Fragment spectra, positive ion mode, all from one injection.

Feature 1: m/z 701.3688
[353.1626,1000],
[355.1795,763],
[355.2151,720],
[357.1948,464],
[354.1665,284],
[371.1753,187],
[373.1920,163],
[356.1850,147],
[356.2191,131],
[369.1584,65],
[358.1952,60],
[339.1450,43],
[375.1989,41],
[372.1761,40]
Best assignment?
Tentative formulas, best first: C34H57N2O11S+ 0.25. Eluted at 3.0 min.

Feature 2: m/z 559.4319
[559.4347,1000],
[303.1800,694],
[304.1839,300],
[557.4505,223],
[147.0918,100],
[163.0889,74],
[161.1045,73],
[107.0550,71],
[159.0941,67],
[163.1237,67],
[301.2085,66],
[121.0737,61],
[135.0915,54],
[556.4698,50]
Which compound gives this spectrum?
Fragments with one fitting formula: 135.0915 C8H11N2+. Eluted at 10.6 min.

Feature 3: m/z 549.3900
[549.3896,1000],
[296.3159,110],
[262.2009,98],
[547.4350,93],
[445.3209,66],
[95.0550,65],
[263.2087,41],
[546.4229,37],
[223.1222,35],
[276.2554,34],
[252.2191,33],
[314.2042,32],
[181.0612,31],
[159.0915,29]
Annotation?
Unassigned. Eluted at 10.0 min.

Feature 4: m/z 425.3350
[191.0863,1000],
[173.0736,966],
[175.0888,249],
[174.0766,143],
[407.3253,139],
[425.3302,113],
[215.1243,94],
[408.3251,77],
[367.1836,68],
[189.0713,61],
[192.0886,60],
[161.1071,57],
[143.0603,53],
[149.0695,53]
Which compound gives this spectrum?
Fragments with one fitting formula: 161.1071 C10H13N2+, 143.0603 C9H7N2+. Eluted at 8.1 min.

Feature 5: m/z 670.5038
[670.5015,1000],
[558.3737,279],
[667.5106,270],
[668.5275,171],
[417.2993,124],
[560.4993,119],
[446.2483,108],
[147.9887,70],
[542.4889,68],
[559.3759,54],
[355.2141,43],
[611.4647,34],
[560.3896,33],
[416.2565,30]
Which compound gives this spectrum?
Not annotated. Eluted at 10.4 min.

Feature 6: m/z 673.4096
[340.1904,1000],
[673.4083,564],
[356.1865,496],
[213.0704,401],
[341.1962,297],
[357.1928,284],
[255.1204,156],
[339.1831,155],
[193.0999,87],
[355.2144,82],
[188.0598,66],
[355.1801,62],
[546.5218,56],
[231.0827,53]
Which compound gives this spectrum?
Tentative formulas, best first: C34H61N2O9S+ 0.08. Eluted at 8.0 min.

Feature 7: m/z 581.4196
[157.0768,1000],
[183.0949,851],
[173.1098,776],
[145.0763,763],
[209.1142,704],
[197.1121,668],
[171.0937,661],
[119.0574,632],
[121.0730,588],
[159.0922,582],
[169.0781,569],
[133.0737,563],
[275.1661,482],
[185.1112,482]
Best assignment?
Unknown. Eluted at 8.2 min.

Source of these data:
Organism: Sarcophyton glaucum
Mass spectrometer: maXis
Sample metadata: latitude and longitude as deposited: 7.31 N, 134.52 E; material: soft coral crude extract; strain: S. glaucum clade D; setting: KB Channel; extract: dichloromethane-methanol (1:1); method: C18 reverse phase, ESI positive, maXis
Data set: Sarcophyton coral samples from Palau
